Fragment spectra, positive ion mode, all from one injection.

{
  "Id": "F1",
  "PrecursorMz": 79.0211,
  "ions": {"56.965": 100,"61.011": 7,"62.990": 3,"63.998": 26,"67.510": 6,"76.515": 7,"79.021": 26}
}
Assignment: Ion formula C2H7OS+; adduct and structure open. Some main peaks are unassigned, so the spectrum may be mixed. Observed at 0.1 min.

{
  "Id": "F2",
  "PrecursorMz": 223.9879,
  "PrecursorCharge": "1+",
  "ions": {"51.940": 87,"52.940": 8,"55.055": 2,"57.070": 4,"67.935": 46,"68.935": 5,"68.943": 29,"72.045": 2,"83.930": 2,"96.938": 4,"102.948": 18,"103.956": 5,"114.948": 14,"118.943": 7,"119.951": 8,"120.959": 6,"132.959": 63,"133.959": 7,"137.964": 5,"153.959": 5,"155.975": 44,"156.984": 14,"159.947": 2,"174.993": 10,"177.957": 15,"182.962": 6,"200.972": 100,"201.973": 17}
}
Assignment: Likely inorganic or metal-containing ion. Observed at 0.1 min.

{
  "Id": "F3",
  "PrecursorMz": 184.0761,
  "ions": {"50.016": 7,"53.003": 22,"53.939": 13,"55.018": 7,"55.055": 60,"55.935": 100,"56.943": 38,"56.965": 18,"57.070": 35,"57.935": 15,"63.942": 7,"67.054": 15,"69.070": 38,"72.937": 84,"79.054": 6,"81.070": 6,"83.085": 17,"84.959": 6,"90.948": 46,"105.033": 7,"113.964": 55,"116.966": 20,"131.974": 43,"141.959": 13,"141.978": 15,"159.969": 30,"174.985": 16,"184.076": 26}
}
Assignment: No annotation. Observed at 0.2 min.

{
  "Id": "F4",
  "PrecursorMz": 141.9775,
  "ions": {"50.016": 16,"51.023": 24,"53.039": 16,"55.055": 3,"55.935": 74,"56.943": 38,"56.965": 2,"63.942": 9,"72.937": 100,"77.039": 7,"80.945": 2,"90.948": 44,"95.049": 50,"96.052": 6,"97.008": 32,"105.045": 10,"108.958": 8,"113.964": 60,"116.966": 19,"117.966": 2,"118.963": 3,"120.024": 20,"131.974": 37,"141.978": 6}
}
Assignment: Likely inorganic or metal-containing ion. Observed at 0.2 min.

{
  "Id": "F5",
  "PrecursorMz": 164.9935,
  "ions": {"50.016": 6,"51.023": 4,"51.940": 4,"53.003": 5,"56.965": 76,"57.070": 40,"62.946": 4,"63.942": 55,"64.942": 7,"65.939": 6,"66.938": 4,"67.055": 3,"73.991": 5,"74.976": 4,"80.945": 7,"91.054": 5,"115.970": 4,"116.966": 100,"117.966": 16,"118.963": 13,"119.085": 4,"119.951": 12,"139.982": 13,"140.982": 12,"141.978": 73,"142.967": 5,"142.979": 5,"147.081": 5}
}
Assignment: Likely inorganic or metal-containing ion. Observed at 0.3 min.

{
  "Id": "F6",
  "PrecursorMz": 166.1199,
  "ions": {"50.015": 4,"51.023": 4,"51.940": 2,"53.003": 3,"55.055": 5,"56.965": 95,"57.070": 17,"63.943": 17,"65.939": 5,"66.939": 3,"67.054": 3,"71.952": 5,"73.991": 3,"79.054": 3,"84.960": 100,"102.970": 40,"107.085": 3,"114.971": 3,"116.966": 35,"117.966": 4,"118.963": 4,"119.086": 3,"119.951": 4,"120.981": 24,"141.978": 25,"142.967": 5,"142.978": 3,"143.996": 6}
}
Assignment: Best ion formula, uncertain: C8H17NNaO+. This ion alone may not settle the call. Some main peaks are unassigned, so the spectrum may be mixed. Observed at 0.3 min.

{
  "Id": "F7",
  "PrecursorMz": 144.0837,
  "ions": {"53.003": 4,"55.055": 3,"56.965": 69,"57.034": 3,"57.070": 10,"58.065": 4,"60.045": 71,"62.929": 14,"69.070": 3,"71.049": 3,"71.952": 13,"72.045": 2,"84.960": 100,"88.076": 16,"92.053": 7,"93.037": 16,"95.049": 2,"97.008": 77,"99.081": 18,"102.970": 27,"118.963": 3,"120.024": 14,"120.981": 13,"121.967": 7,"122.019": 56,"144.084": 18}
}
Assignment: Small ions: 57.070 C4H9+. Observed at 0.3 min.

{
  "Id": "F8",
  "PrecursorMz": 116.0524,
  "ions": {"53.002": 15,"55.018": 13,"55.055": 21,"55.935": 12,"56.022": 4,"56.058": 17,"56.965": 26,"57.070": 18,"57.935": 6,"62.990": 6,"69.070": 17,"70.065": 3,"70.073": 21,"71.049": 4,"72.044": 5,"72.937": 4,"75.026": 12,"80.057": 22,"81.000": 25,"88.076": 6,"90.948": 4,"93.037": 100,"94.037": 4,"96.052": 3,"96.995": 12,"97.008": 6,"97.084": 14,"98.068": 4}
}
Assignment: Best ion formula, uncertain: C5H10NS+. The call may need more than this one scan. Observed at 0.3 min.

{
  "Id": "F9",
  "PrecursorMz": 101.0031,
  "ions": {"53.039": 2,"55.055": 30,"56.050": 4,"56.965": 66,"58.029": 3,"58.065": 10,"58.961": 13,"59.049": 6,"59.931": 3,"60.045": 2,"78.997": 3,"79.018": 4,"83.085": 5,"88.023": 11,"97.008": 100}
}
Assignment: No annotation. Observed at 0.3 min.

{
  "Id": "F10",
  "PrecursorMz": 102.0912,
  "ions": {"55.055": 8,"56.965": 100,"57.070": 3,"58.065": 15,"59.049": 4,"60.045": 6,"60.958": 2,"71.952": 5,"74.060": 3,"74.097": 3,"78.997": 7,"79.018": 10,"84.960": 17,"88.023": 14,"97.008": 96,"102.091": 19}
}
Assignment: Ion formula C5H12NO+; adduct and structure open. Some main peaks are unassigned, so the spectrum may be mixed. Observed at 0.3 min.

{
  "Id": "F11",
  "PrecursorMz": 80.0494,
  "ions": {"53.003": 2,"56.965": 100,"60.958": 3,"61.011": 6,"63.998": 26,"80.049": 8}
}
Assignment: Best ion formula, uncertain: C5H6N+. The call may need more than this one scan. Some main peaks are unassigned, so the spectrum may be mixed. Observed at 0.3 min.

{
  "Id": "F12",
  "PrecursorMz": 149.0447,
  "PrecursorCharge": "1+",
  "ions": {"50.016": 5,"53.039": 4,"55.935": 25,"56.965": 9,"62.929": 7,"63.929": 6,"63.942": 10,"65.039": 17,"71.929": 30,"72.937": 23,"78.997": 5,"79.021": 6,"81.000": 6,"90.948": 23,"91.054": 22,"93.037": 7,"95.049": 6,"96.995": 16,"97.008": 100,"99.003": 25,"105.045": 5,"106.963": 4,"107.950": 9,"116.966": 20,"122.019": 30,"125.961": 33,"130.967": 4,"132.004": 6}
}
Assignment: Unassigned. Observed at 0.3 min.

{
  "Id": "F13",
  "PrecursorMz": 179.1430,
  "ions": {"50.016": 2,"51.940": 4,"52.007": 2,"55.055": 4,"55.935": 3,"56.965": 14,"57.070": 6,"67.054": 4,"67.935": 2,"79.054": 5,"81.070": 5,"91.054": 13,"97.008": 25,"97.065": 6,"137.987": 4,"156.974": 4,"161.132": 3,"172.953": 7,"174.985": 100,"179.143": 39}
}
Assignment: Best ion formula, uncertain: C12H19O+. Some main peaks are unassigned, so the spectrum may be mixed. Observed at 0.4 min.

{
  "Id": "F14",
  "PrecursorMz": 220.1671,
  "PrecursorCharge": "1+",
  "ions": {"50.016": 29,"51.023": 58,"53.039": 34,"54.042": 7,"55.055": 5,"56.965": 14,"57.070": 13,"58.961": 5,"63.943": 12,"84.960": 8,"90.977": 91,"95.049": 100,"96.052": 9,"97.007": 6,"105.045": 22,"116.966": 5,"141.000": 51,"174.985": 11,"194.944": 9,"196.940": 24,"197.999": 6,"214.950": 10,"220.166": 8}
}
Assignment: Small ions: 57.070 C4H9+, 53.039 C4H5+. Observed at 0.4 min.

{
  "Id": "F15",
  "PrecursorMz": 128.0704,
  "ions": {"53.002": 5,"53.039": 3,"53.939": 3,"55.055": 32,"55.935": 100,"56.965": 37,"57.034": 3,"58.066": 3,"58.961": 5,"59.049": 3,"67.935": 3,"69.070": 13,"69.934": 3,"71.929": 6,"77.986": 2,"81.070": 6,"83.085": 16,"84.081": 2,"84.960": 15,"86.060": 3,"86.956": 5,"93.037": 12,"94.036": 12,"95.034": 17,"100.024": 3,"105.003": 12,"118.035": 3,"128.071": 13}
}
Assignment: Best ion formula, uncertain: C6H10NO2+. The call may need more than this one scan. Some main peaks are unassigned, so the spectrum may be mixed. Observed at 0.5 min.

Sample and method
Species: Homo sapiens
MS platform: Q Exactive
This injection: material: plasma; clinical group: first episode psychosis; method: 10 uL injection
Project: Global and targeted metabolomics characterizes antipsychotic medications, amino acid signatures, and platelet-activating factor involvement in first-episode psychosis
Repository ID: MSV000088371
